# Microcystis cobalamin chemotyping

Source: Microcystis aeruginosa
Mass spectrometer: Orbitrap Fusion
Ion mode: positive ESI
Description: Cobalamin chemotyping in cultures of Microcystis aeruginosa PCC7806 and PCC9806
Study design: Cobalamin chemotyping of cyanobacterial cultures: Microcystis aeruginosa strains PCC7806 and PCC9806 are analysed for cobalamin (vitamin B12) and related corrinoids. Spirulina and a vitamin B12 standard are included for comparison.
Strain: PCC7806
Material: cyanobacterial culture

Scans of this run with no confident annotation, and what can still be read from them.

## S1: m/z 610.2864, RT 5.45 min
86.097	29 <C5H12N+>
130.065	8 <C9H8N+>
136.075	6 <C8H10NO+>
148.060	9 <C5H10NO4+>
159.092	11 <C10H11N2+>
170.060	6 <C11H8NO+>
249.159	11 <C14H21N2O2+>
250.122	9 <C17H16NO+>
260.107	7 <C18H14NO+>
261.144	50 <C11H21N2O5+>
277.133	7
277.154	6 <C15H21N2O3+>
305.127	30 <C17H15N5O+•>
322.154	100 <C19H20N3O2+>
333.122	12 <C18H15N5O2+•>
350.149	67 <C20H20N3O3+>
355.069	14 <C18H13NO7+•>
463.231	8
Interpretation: Ion formula probably C31H40N5O8+. (p = 0.60)

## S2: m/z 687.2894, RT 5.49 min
122.097	2
140.107	100 <C8H14NO+>
141.113	3
221.164	5 <C13H21N2O+>
266.186	16 <C14H24N3O2+>
291.181	3
308.207	4
309.191	2
334.083	6
529.173	5
627.255	8
669.278	80
687.289	17 <precursor>
Interpretation: C33H44ClN6O8+; most likely C33H43ClN6O8 as [M+H]+. No structure assigned. Class: Carboxylic acids and derivatives. (p = 0.84).
Chance of each structure for C33H43ClN6O8 [M+H]+: N=C(N)N1CCCC(NC(=O)C2CC3CCC(O)CC3N2C(=O)C(Cc2ccc(O)cc2)NC(=O)C(O)Cc2ccc(O)c(Cl)c2)C1O 0.48 | NC(N)=NCCCC(C=O)NC(=O)C1CC2CCC(O)CC2N1C(=O)C(Cc1ccc(O)cc1)NC(=O)C(O)Cc1ccc(O)c(Cl)c1 0.24 | other 0.28

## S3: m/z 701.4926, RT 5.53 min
111.919	2
140.109	2
143.118	19 <C7H15N2O+>
210.090	2 <C12H13NNaO+>
226.024	2
244.165	11 <C11H22N3O3+>
435.468	2 <C29H59N2+>
439.254	5 <C19H36N4NaO6+>
594.278	2
701.492	100 <precursor>
Interpretation: Tentatively O=C1CCCCCNC(=O)CCCCCNC(=O)CCCCCNC(=O)CCCCCNC(=O)CCCCCNC(=O)CCCCCN1 (C36H66N6O6, [M+Na]+). Another ion of the same compound would help confirm this. (p = 0.55)

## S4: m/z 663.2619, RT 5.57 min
281.126	12 <C15H18N2NaO2+>
325.115	61 <C13H17N4O6+>
343.126	100
Interpretation: Ion formula probably C32H40N4NaO10+. (p = 0.55)

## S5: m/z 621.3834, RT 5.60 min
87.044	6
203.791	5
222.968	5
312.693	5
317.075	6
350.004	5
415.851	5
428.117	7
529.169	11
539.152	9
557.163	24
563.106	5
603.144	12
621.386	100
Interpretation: Ion formula probably C27H58NO14+. The selected precursor is its M+1 isotope peak.

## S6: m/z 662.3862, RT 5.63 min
72.081	59 <C4H10N+>
86.097	13 <C5H12N+>
157.096	12
177.102	17 <C10H13N2O+>
205.097	57 <C11H13N2O2+>
259.144	21 <C15H19N2O2+>
270.180	23 <C13H24N3O3+>
304.165	100 <C14H20N6O2+•>
333.190	10 <C16H29O7+>
359.228	16 <C14H29N7O4+•>
361.187	31
389.252	10
446.276	13 <C23H36N5O4+>
460.255	16 <C23H34N5O5+>
474.272	24
545.342	12 <C25H47N5O8+•>
573.334	21
662.384	78 <precursor>
Interpretation: Ion formula probably C32H52N7O8+. (p = 0.60)

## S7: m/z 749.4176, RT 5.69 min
86.097	11 <C5H12N+>
120.081	58 <C8H10N+>
172.071	14 <C6H10N3O3+>
173.127	24
180.102	11 <C10H14NO2+>
201.123	71 <C9H17N2O3+>
219.149	32 <C13H19N2O+>
240.132	11
246.144	17 <C10H20N3O4+>
247.143	23 <C12H17N5O+•>
271.139	10
272.123	11 <C9H16N6O4+•>
303.168	24 <C13H19N8O+>
348.191	100 <C18H26N3O4+>
402.235	22 <C17H32N5O6+>
447.261	19 <C23H35N4O5+>
532.274	11 <C21H38N7O9+>
549.302	16 <C26H41N6O7+>
Interpretation: C35H57N8O10+; most likely C35H56N8O10 as [M+H]+. No structure assigned. (p = 0.78)

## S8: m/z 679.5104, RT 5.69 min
100.112	3 <C6H14N+>
209.164	11 <C12H21N2O+>
210.148	8 <C12H20NO2+>
226.191	2 <C12H24N3O+>
228.159	2 <C12H22NO3+>
309.253	2 <C16H31N5O+•>
326.279	4
336.227	6 <C16H28N6O2+•>
337.211	1
435.332	5
436.316	3
452.358	5
453.342	1
552.447	3 <C30H58N5O4+>
562.394	2
643.489	1
661.499	18
679.509	100 <precursor>
Interpretation: Ion formula probably C36H67N6O6+. (p = 0.81)

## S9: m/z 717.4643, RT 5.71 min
59.978	2
61.047	2
82.906	3
86.097	9 <C5H12N+>
116.994	3 <C2HN2O4+>
180.101	23 <C10H14NO2+>
293.186	10
717.466	100 <precursor>
Interpretation: Tentatively O=C1CCCCC(=O)NCCCCCCNC(=O)CCCCC(=O)NCCCCCCNC(=O)CCCCC(=O)NCCCCCCN1 (C36H66N6O6, [M+K]+). Another ion of the same compound would help confirm this. (p = 0.50)

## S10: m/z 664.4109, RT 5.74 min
73.029	3
73.065	3
87.044	26 <C4H7O2+>
89.060	100 <C4H9O2+>
101.060	4 <C5H9O2+>
117.091	3
127.075	18 <C7H11O2+>
131.070	8 <C6H11O3+>
133.086	65 <C6H13O3+>
175.096	4
177.112	19 <C8H17O4+>
221.138	3
629.374	9 <C29H57O14+ (loss of H2O + NH3)>
664.403	5
Interpretation: C29H62NO15+; most likely C29H58O15 as [M+NH4]+. No structure assigned. (p = 0.74).
Chance of each structure for C29H58O15 [M+NH4]+: CCOC(=O)CCOCCOCCOCCOCCOCCOCCOCCOCCOCCOCCOCCOCCO 0.48 | OCCOCCOCCOCCOCCOCCOCCOCCOCCOCCOCCOCCOCCOCC1CO1 0.06 | CC1(C)OCC(COCOCCOCCOCCOCCOCCOCCOCCOCCOCCOCCOCCO)O1 0.04 | other 0.42

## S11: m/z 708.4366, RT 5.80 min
71.050	3
73.029	2
73.065	4 <C4H9O+>
87.044	27 <C4H7O2+>
89.060	100 <C4H9O2+>
101.060	7 <C5H9O2+>
115.076	3
117.091	3
127.075	14 <C7H11O2+>
131.070	8 <C6H11O3+>
133.086	71 <C6H13O3+>
159.101	3
175.097	3
177.112	23 <C8H17O4+>
189.112	3
221.137	4
673.401	6 <C31H61O15+ (loss of H2O + NH3)>
708.428	4
Interpretation: C31H66NO16+; most likely C31H62O16 as [M+NH4]+. No structure assigned. (p = 0.83).
Chance of each structure for C31H62O16 [M+NH4]+: CCOC(=O)CCOCCOCCOCCOCCOCCOCCOCCOCCOCCOCCOCCOCCOCCO (in silico) 0.14 | OCCOCCOCCOCCOCCOCCOCCOCCOCCOCCOCCOCCOCCOCCOCC1CO1 0.04 | CCC(=O)OCCOCCOCCOCCOCCOCCOCCOCCOCCOCCOCCOCCOCCOCCO (in silico) 0.03 | other 0.79

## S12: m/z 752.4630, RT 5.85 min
67.940	3
73.029	3
86.097	4
87.044	31 <C4H7O2+>
89.060	100 <C4H9O2+>
107.070	5 <C4H11O3+>
127.075	13 <C7H11O2+>
131.070	11 <C6H11O3+>
133.086	70 <C6H13O3+>
159.101	4
175.096	6 <C8H15O4+>
177.112	16 <C8H17O4+>
221.138	4 <C10H21O5+>
282.983	3
307.959	3
656.062	4
717.423	5
Interpretation: Ion formula probably C33H70NO17+. (p = 0.67)

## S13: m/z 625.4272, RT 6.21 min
70.066	8 <C4H8N+>
86.097	16 <C5H12N+>
155.081	38 <C7H11N2O2+>
199.180	4 <C11H23N2O+>
240.170	15 <C12H22N3O2+>
245.185	9
268.091	2
268.165	48 <C13H22N3O3+>
275.061	2
286.174	3
292.909	2
335.894	4
335.926	3
381.249	4 <C19H33N4O4+>
390.188	3
399.259	100 <C19H35N4O5+>
441.685	3
549.305	3
Interpretation: C31H57N6O7+; most likely C31H56N6O7 as [M+H]+. No structure assigned. (p = 0.79).
Chance of each structure for C31H56N6O7 [M+H]+: CCC(CC)NC(=O)NC(C(=O)NC(CC(=O)N1CCCC1)C(=O)NC(CC(=O)O)C(=O)NC(CC)C(C)(C)C)C(C)(C)C 0.48 | other 0.52

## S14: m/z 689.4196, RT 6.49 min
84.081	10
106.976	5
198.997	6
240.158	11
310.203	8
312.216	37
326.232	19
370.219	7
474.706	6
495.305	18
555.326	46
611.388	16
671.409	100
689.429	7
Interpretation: Ion formula probably C35H62KN4O7+. Another ion of the same compound would help confirm this.

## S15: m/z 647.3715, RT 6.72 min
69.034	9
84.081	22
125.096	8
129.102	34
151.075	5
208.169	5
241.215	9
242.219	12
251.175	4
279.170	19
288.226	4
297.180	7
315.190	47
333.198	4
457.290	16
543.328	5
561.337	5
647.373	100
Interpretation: Ion formula probably C28H56NO15+. The selected precursor is its M+1 isotope peak.
